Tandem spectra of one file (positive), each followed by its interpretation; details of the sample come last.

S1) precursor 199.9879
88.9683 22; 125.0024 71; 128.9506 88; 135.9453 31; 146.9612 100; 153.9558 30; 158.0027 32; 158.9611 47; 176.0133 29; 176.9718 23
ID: Likely iron adduct ion: FeC5H8N2O3+. (p = 0.95). Observed at 128 s.

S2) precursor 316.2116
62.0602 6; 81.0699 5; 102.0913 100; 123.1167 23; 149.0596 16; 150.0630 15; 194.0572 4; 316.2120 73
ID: Ion C16H30NO5+, likely [M+H]+ of C16H29NO5; structure open. Likely class: Fatty Acyls. (p = 0.88). Observed at 129 s.
Chance of each structure for C16H29NO5 [M+H]+: COC(=O)CCC(=O)OCCN1C(C)(C)CC(O)CC1(C)C, p=0.19 | COC(=O)CCC(=O)OC1CC(C)(C)N(CCO)C(C)(C)C1 (in silico), p=0.06 | other, p=0.75
Peaks: 62.0602: C2H8NO+ | 81.0699: C6H9+ | 102.0913: C5H12NO+ | 123.1167: C9H15+ | 149.0596: C9H9O2+ | 316.2120: C16H30NO5+ precursor

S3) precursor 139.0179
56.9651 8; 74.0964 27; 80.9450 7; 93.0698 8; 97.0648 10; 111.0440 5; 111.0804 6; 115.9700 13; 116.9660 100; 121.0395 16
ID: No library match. No formula scored well. Observed at 130 s.

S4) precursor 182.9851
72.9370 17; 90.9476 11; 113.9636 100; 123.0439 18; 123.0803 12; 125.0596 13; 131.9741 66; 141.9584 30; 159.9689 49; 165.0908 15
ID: Likely iron adduct ion: FeC5H7N2O2+. A better scan would help confirm this. (p = 0.86). Observed at 131 s.

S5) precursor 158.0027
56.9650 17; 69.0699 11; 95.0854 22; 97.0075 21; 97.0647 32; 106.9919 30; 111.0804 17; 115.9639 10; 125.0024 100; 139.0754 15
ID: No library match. No formula scored well. Observed at 132 s.

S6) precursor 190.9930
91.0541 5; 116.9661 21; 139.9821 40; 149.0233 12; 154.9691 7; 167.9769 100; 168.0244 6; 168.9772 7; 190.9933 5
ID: Likely inorganic or metal-containing ion. (p = 0.80). Observed at 132 s.

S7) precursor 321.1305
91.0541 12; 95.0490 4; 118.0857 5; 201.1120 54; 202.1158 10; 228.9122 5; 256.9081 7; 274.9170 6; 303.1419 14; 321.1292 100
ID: [M+K]+ of C12H26O7; a weak lead is Hexaethylene glycol, OCCOCCOCCOCCOCCOCCO or something close to it. This ion alone may not settle the call. (p = 0.50). Observed at 133 s.
Peaks: 91.0541: C7H7+ | 95.0490: C6H7O+ | 201.1120: C10H17O4+ | 321.1292: C12H26KO7+ precursor

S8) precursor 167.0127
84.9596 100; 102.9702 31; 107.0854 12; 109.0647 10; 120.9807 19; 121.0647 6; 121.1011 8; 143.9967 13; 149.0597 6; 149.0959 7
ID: Likely inorganic or metal-containing ion. (p = 0.80). Observed at 133 s.

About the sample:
Source given for the study: built environment
Mass spectrometer: Q Exactive
Preparation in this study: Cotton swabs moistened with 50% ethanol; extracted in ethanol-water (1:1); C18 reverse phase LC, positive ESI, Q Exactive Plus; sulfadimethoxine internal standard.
Sample metadata: extract: 50% ethanol; material: plastic surface swab; setting: research building; surface location: water_fountain; method: C18 positive ESI Q Exactive Plus
Project: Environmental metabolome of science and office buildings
